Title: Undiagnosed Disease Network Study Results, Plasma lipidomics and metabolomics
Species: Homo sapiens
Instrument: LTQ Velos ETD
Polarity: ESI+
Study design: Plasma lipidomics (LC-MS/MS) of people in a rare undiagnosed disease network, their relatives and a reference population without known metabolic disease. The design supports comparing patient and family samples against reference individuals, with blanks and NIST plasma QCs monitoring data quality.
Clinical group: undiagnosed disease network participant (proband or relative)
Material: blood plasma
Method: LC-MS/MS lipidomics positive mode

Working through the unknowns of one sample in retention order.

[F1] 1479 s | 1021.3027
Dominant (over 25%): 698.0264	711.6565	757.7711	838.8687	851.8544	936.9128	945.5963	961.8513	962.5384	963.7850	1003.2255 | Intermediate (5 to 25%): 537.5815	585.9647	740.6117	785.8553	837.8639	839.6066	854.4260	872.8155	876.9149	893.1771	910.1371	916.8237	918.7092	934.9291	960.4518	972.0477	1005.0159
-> Best ion formula, uncertain: C47H54N2NaO22+. This ion alone may not settle the call. Some main peaks are unassigned, so the spectrum may be mixed.

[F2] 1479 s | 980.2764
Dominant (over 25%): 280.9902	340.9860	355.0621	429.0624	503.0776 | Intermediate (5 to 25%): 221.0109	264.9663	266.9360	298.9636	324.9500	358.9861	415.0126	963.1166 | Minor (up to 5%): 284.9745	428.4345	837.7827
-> C45H51NNaO22+; most likely C45H51NO22 as [M+Na]+. No structure assigned. A better scan would help confirm this. Estimated probability 0.88.
Annotated peaks: 264.9663: C3H5O14+; 280.9902: C9H6NaO9+; 324.9500: C2H6NaO17+; 340.9860: C8H7NO14+•; 358.9861: C10H8NaO13+; 429.0624: C15H18NaO13+; 503.0776: C21H20NaO13+

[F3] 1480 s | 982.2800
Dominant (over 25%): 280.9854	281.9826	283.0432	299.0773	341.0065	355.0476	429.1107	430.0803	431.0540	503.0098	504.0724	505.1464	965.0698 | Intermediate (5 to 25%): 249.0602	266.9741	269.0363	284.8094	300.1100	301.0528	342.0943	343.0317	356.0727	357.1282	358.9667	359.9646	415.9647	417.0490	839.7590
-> Best ion formula, uncertain: C43H52NO25+. Estimated probability 0.59.
Annotated peaks: 249.0602: C9H13O8+; 342.0943: C15H18O9+•; 343.0317: C16H9NO8+•; 356.0727: C15H16O10+•; 357.1282: C27H17O+; 503.0098: C21H11O15+

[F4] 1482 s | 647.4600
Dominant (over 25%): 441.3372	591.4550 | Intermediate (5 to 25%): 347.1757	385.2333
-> Best ion formula, uncertain: C42H64O3P+. A better scan would help confirm this.

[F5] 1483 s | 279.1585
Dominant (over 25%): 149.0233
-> C16H23O4+; most likely C16H22O4 as [M+H]+. No structure assigned. Class: Benzene and substituted derivatives. Estimated probability 0.85.
Annotated peaks: 149.0233: C8H5O3+
Chance of each structure for C16H22O4 [M+H]+: Dibutyl phthalate, CCCCOC(=O)c1ccccc1C(=O)OCCCC, p=29%; Diisobutyl phthalate, CC(C)COC(=O)c1ccccc1C(=O)OCC(C)C, p=7%; Octyl hydrogen phthalate, CCCCCCCCOC(=O)c1ccccc1C(=O)O, p=5%; none of these, p=59%

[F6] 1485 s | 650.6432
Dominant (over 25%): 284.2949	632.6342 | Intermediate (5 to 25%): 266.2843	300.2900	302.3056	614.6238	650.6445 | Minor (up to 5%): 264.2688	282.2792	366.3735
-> A weak lead: Cer 42:1;O2, C42H83NO3, [M+H]+. Estimated probability 0.67.
Annotated peaks: 264.2688: C18H34N+; 266.2843: C18H36N+; 282.2792: C18H36NO+; 284.2949: C18H38NO+; 300.2900: C18H38NO2+; 302.3056: C18H40NO2+; 614.6238: C42H80NO+; 632.6342: C42H82NO2+; 650.6445: C42H84NO3+ (precursor)

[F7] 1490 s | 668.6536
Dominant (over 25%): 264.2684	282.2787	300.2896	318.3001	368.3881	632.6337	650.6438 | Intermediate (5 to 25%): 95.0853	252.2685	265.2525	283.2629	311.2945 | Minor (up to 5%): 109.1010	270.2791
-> Probably Cer 42:0;O3, C42H85NO4, as [M+H]+. Estimated probability 0.72.
Annotated peaks: 95.0853: C7H11+; 252.2685: C17H34N+; 264.2684: C18H34N+; 265.2525: C18H33O+; 282.2787: C18H36NO+; 283.2629: C18H35O2+; 300.2896: C18H38NO2+; 311.2945: C20H39O2+; 318.3001: C18H40NO3+; 368.3881: C24H50NO+; 632.6337: C42H82NO2+; 650.6438: C42H84NO3+

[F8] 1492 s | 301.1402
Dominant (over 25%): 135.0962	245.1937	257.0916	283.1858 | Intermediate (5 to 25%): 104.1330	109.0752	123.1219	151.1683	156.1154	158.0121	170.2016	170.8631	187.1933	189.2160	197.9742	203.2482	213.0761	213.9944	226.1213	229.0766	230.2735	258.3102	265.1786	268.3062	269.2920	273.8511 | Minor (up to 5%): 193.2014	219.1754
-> Best ion formula, uncertain: C16H22NaO4+. A better scan would help confirm this. Some main peaks are unassigned, so the spectrum may be mixed.

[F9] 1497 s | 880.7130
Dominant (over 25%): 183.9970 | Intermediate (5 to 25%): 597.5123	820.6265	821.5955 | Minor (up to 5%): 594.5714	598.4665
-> Best ion formula, uncertain: C52H99NO7P+.

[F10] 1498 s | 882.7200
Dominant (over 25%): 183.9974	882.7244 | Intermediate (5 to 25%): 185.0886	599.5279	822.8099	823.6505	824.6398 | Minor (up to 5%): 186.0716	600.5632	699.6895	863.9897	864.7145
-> Best ion formula, uncertain: C52H99NO7P+. The selected precursor is its M+2 isotope peak.

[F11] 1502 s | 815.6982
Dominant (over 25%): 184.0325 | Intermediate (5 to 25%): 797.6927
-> Best ion formula, uncertain: C47H96N2O6P+. A better scan would help confirm this.

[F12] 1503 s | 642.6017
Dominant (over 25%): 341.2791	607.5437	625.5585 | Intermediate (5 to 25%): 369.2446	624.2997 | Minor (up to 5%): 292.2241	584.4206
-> Best ion formula, uncertain: C39H80NO5+. Some main peaks are unassigned, so the spectrum may be mixed.

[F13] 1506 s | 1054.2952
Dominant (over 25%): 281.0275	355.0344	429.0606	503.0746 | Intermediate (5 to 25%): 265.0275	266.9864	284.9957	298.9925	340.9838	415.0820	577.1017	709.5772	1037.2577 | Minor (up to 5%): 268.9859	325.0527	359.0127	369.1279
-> Reads as siloxane background ion. A better scan would help confirm this. Estimated probability 0.93.

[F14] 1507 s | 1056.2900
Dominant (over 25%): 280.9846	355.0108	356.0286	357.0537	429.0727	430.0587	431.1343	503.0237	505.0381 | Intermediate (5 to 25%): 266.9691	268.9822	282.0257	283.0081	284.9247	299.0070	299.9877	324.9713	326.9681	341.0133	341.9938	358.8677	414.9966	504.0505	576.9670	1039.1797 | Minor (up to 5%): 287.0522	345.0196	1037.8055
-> Reads as siloxane background ion. A better scan would help confirm this. Estimated probability 0.93.

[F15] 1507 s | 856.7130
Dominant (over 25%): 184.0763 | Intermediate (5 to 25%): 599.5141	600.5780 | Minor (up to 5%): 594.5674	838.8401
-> A weak lead: PC O-42:2, C50H98NO7P, [M+H]+. Estimated probability 0.67.
Annotated peaks: 184.0763: C12H10NO+; 599.5141: C36H72O4P+
